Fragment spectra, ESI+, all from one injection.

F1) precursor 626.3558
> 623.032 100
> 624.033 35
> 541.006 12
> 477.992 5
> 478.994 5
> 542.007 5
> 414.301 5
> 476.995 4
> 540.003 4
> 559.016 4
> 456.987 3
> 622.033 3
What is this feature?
The ion is C32H52NO11+. Much of the strong signal is not assigned to this ion. RT = 4.5 min

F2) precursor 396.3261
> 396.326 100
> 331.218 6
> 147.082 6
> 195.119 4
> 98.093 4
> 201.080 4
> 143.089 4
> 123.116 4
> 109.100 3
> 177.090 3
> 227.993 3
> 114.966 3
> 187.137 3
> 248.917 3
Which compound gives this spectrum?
The ion is C27H42NO+. A better scan would help confirm this. RT = 4.5 min

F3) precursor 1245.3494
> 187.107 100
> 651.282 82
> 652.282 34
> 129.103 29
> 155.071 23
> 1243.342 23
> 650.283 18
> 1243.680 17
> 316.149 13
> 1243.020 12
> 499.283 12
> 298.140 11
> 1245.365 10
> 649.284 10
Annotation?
Small ions: 155.071 C8H11O3+, 129.103 C6H13N2O+. No confident formula. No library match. RT = 5.5 min

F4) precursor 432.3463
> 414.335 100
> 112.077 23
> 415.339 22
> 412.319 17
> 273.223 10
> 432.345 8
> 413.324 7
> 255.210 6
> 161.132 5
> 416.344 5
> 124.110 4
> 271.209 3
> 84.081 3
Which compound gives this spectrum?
Ion C27H46NO3+, likely [M+H]+ of C27H45NO3; structure open. Class: Steroids and steroid derivatives. A better scan would help confirm this. (p = 0.92). RT = 4.3 min.
Assigned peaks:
161.132 C12H17+
255.210 C19H27+
414.335 C27H44NO2+ loss of H2O
432.345 C27H46NO3+ (precursor)
Structure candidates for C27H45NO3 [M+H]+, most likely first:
0.32 CC1CNC2C(C)C3C(CC4C5CCC6CC(O)CCC6(C)C5CCC43C)OC2(O)C1
0.05 CC1CNC2(CC1O)OC1CC3C4CCC5CC(O)CCC5(C)C4CCC3(C)C1C2C
0.03 Peimine, CC1CCC2N(C1)CC1C3CC4C(CC(O)C5CC(O)CCC54C)C3CCC1C2(C)O
0.60 something else

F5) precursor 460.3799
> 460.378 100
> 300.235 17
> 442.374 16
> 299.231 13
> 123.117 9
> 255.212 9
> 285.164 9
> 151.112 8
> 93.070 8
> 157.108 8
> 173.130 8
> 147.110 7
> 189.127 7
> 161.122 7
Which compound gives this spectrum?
Best ion formula, uncertain: C29H50NO3+. A better scan would help confirm this. RT = 4.5 min

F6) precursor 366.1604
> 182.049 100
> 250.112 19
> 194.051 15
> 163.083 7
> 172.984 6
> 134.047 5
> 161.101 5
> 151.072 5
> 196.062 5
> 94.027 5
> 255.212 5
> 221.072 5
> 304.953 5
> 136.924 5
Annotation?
Ion C16H24N5O3S+, likely [M+H]+ of C16H23N5O3S; structure open. Class: Purine nucleosides. A better scan would help confirm this. (p = 0.84). RT = 4.4 min.
Assigned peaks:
163.083 C4H11N4O3+
182.049 C6H8N5S+
194.051 C9H10N2OS+•
250.112 C11H16N5S+
Structure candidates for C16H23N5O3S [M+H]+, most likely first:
0.15 CSc1nc(NCC=C(C)C)c2ncn(C3CC(O)C(CO)O3)c2n1 (in silico)
0.85 something else

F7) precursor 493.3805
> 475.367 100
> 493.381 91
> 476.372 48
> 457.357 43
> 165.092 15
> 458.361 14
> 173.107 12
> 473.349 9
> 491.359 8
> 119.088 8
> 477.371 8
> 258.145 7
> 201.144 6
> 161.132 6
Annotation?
Best ion formula, uncertain: C32H49N2O2+. A better scan would help confirm this. (p = 0.76). RT = 5.8 min.
Assigned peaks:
161.132 C12H17+
173.107 C11H13N2+
457.357 C32H45N2+ loss of 2 H2O
475.367 C32H47N2O+ loss of H2O
493.381 C32H49N2O2+ (precursor)

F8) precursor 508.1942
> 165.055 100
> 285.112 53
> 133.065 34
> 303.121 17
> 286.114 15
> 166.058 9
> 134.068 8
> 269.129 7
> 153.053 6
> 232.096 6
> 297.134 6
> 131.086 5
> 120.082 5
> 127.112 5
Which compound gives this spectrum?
Small ions: 131.086 C10H11+, 127.112 C8H15O+. No confident formula. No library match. RT = 4.2 min

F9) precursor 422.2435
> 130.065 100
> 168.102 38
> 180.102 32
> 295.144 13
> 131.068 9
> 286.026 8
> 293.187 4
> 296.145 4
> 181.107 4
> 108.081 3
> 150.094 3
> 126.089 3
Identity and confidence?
Ion C25H32N3O3+, likely [M+H]+ of C25H31N3O3; structure open. (p = 0.88). RT = 5.1 min.
Assigned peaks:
130.065 C9H8N+
168.102 C9H14NO2+
180.102 C10H14NO2+
293.187 C16H25N2O3+
295.144 C18H19N2O2+

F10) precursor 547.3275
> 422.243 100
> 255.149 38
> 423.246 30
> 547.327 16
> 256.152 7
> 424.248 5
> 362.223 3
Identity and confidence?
Ion C32H43N4O4+, likely [M+H]+ of C32H42N4O4; structure open. Class: Tetrapyrroles and derivatives. (p = 0.80). RT = 5.0 min.
Assigned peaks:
255.149 C16H19N2O+
422.243 C25H32N3O3+
547.327 C32H43N4O4+ (precursor)

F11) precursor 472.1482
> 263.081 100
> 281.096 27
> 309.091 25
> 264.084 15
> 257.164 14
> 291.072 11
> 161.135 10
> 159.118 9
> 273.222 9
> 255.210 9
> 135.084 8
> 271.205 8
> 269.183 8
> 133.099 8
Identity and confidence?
Ion C26H22N3O6+, likely [M+H]+ of C26H21N3O6; structure open. A better scan would help confirm this. (p = 0.79). RT = 4.5 min.
Assigned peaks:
263.081 C16H11N2O2+
281.096 C21H13O+
291.072 C14H13NO6+•
309.091 C22H13O2+
Structure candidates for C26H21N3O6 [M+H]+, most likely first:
0.15 O=C(NC(Cc1ccc(O)cc1)C(=O)O)c1cc2c([nH]c3ccccc32)c(-c2ccc(CO)o2)n1 (in silico)
0.85 something else

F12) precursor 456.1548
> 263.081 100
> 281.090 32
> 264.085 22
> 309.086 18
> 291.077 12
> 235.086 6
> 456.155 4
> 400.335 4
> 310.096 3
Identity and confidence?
Ion C26H22N3O5+, likely [M+H]+ of C26H21N3O5; structure open. (p = 0.89). RT = 5.5 min.
Assigned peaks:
235.086 C15H11N2O+
263.081 C16H11N2O2+
281.090 C16H13N2O3+
291.077 C17H11N2O3+
309.086 C17H13N2O4+
456.155 C26H22N3O5+ (precursor)
Structure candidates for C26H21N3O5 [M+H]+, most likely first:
0.21 O=C(NC(Cc1ccccc1)C(=O)O)c1cc2c([nH]c3ccccc32)c(-c2ccc(CO)o2)n1 (in silico)
0.79 something else

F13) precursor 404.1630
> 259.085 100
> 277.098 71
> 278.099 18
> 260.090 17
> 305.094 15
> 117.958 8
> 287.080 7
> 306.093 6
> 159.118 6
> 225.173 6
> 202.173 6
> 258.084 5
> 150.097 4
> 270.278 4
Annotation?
Best ion formula, uncertain: C23H22N3O4+. A better scan would help confirm this. (p = 0.64). RT = 5.3 min.
Assigned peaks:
259.085 C17H11N2O+
277.098 C17H13N2O2+
287.080 C18H11N2O2+
305.094 C21H11N3+•

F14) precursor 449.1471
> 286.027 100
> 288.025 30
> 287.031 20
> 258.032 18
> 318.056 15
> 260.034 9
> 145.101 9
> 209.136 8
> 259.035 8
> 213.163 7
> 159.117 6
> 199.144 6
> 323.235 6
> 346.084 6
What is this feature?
Best ion formula, uncertain: C22H26ClN2O6+. (p = 0.67). RT = 5.0 min.
Assigned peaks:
145.101 C11H13+
159.117 C12H15+
199.144 C10H19N2O2+
213.163 C16H21+
258.032 C14H9ClNO2+
286.027 C15H9ClNO3+
318.056 C19H11ClN2O+•
346.084 C18H17ClNO4+
Structure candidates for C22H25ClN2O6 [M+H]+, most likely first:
0.12 CCOC(=O)c1c(COCCNC(C)=O)nc(C)c(C(=O)OC)c1-c1ccccc1Cl (in silico)
0.05 COC(=O)c1c(C)nc(CO)c(C(=O)NC(CC(C)C)C(=O)O)c1-c1ccccc1Cl (in silico)
0.83 something else

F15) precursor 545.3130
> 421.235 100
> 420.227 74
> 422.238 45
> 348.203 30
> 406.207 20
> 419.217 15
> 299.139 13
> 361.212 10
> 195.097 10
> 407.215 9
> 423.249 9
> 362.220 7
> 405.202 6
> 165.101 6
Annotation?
Best ion formula, uncertain: C32H41N4O4+. Class: Tetrapyrroles and derivatives. (p = 0.82). RT = 4.8 min.
Assigned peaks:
165.101 C9H13N2O+
299.139 C17H19N2O3+
348.203 C19H28N2O4+•
361.212 C20H29N2O4+
419.217 C25H29N3O3+•
420.227 C25H30N3O3+

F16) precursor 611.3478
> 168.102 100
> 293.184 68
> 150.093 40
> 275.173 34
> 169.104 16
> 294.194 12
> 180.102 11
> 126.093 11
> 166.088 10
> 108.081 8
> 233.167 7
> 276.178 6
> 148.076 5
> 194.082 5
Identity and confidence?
Ion C33H47N4O7+, likely [M+H]+ of C33H46N4O7; structure open. Class: Tetrapyrroles and derivatives. (p = 0.83). RT = 4.5 min.
Assigned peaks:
108.081 C7H10N+
148.076 C9H10NO+
168.102 C9H14NO2+
180.102 C10H14NO2+
294.194 C16H26N2O3+•

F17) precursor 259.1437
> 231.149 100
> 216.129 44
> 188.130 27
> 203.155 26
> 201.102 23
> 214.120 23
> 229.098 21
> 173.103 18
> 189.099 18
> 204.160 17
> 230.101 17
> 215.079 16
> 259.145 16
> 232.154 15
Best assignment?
Neutral losses: CO to 231.149. No confident formula. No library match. RT = 4.3 min

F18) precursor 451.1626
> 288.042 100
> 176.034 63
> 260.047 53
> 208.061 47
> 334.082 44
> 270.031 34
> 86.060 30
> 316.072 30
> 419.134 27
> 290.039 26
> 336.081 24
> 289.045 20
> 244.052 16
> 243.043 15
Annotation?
[M+H]+ of C22H27ClN2O6; a weak lead is N-acetylamlodipine, CCOC(=O)C1=C(COCCNC(C)=O)NC(C)=C(C(=O)OC)C1c1ccccc1Cl or something close to it. (p = 0.51). RT = 5.6 min.
Assigned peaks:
86.060 C4H8NO+
176.034 C9H6NO3+
208.061 C10H10NO4+
244.052 C14H11ClNO+
260.047 C14H11ClNO2+
288.042 C15H11ClNO3+
316.072 C17H15ClNO3+
334.082 C17H17ClNO4+
419.134 C21H24ClN2O5+ loss of CH4O
Structure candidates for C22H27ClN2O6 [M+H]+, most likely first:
0.44 N-acetylamlodipine, CCOC(=O)C1=C(COCCNC(C)=O)NC(C)=C(C(=O)OC)C1c1ccccc1Cl
0.56 something else

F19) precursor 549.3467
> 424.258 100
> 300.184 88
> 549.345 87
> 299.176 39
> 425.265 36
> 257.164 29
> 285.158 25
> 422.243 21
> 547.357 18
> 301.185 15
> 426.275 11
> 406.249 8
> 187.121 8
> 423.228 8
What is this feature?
Best ion formula, uncertain: C32H45N4O4+. (p = 0.62). RT = 4.9 min.
Assigned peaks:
257.164 C16H21N2O+
285.158 C17H21N2O2+
299.176 C18H23N2O2+
300.184 C18H24N2O2+•
406.249 C25H32N3O2+
422.243 C25H32N3O3+
423.228 C25H31N2O4+
424.258 C25H34N3O3+
426.275 C25H36N3O3+
549.345 C32H45N4O4+ (precursor)

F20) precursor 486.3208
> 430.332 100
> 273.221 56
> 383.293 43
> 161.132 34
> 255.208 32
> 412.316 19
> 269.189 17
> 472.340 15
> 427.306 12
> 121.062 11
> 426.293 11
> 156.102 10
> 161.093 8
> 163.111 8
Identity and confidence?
Small ions: 161.132 C12H17+, 156.102 C8H14NO2+. No confident formula. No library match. RT = 4.2 min

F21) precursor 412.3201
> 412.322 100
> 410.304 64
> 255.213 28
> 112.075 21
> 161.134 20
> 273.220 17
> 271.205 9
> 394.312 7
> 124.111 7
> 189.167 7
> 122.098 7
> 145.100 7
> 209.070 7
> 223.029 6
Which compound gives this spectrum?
Best ion formula, uncertain: C27H42NO2+. RT = 4.3 min

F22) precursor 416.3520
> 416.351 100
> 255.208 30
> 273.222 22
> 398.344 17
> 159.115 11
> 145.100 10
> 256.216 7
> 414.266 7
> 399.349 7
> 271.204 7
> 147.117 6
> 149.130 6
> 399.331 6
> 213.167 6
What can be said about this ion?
The ion is C27H46NO2+. A better scan would help confirm this. RT = 5.7 min

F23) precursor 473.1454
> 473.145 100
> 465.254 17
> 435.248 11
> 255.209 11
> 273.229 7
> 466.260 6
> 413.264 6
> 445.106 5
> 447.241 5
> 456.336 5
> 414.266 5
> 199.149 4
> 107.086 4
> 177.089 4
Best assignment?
The ion is C22H27ClN2NaO6+. This ion alone may not settle the call. RT = 5.6 min

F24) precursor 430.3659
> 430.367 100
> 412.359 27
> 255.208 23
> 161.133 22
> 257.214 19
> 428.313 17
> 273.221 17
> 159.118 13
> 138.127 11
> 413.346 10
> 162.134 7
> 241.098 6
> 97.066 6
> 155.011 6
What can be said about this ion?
The ion is C28H48NO2+. A better scan would help confirm this. RT = 5.2 min

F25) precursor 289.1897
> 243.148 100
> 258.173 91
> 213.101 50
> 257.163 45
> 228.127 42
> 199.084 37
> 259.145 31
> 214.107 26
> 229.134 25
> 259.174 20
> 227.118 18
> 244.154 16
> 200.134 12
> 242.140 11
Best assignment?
Neutral losses: CH4O to 257.163, C2H6O to 243.148. Formula candidates: C17H25N2O2+ (48% of fragment height). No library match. RT = 5.0 min

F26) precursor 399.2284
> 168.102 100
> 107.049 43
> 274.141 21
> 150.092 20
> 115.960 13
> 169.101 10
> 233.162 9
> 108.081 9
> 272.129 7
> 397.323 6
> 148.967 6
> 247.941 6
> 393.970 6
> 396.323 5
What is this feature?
Ion C23H31N2O4+, likely [M+H]+ of C23H30N2O4; structure open. A better scan would help confirm this. (p = 0.76). RT = 4.2 min.
Assigned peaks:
107.049 C7H7O+
108.081 C7H10N+
150.092 C9H12NO+
168.102 C9H14NO2+
169.101 C13H13+
272.129 C16H18NO3+

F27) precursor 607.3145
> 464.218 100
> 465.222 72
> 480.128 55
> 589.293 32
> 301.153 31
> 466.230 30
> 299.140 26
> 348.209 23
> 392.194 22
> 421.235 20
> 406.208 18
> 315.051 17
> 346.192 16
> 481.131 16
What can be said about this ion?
Ion C33H43N4O7+, likely [M+H]+ of C33H42N4O7; structure open. Class: Tetrapyrroles and derivatives. A better scan would help confirm this. (p = 0.85). RT = 4.2 min.
Assigned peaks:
299.140 C17H19N2O3+
301.153 C17H21N2O3+
346.192 C22H24N3O+
348.209 C24H28O2+•
392.194 C20H28N2O6+•
406.208 C21H30N2O6+•

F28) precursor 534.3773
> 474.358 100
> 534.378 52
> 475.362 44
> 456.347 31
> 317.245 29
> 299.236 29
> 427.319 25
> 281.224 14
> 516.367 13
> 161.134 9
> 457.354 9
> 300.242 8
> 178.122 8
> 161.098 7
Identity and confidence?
Ion C31H52NO6+, likely [M+H]+ of C31H51NO6; structure open. (p = 0.73). RT = 4.2 min.
Assigned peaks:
178.122 C11H16NO+
281.224 C21H29+
299.236 C21H31O+
427.319 C28H43O3+
456.347 C29H46NO3+ loss of C2H6O3
474.358 C29H48NO4+ loss of C2H4O2
516.367 C31H50NO5+ loss of H2O
534.378 C31H52NO6+ (precursor)

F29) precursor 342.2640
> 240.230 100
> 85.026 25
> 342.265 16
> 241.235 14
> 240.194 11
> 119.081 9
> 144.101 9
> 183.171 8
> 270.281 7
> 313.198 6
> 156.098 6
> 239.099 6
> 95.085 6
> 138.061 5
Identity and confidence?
The ion is C19H36NO4+. A better scan would help confirm this. RT = 4.9 min

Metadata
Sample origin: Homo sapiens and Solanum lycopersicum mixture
Instrument: maXis
Study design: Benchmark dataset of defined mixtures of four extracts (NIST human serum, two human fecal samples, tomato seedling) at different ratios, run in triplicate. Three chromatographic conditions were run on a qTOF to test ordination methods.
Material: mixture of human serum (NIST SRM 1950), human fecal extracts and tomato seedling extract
Extract: 70/30 methanol/water, SPE Oasis HLB
Serum percent: 25
Study: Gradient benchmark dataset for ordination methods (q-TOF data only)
